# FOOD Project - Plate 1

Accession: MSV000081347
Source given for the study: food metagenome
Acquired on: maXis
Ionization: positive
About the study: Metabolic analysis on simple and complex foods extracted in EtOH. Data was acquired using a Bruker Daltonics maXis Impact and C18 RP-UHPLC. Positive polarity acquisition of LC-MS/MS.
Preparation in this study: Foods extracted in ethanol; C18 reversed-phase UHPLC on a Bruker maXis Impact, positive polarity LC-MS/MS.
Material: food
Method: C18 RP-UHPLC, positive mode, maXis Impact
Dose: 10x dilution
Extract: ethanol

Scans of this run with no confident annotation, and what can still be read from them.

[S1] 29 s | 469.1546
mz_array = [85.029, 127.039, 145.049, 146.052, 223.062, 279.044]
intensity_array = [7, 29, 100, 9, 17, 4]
Precursor loses C12H20O10 to 145.049. Low-mass fragments fit 145.049 C6H9O4+, 127.039 C6H7O3+.

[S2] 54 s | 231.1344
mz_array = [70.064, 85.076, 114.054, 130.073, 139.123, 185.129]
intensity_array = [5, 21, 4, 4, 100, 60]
Tentatively CC(C)C(NN1CCCC1C(=O)O)C(=O)O (C10H18N2O4, [M+H]+). Class: Carboxylic acids and derivatives.
Structure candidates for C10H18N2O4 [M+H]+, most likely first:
  CC(C)C(NN1CCCC1C(=O)O)C(=O)O, p=70%
  2-(1-carboxybutyldiazenyl)pentanoic acid, CCCC(N=NC(CCC)C(=O)O)C(=O)O, p=6%
  not listed, p=24%
Assigned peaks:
  70.064 = C4H8N+
  85.076 = C4H9N2+
  114.054 = C5H8NO2+
  139.123 = C8H15N2+
  185.129 = C9H17N2O2+

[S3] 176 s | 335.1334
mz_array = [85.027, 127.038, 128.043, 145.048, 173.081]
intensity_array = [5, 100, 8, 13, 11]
Precursor loses C6H10O5 to 173.081. Low-mass fragments fit 173.081 C8H13O4+, 127.038 C6H7O3+.
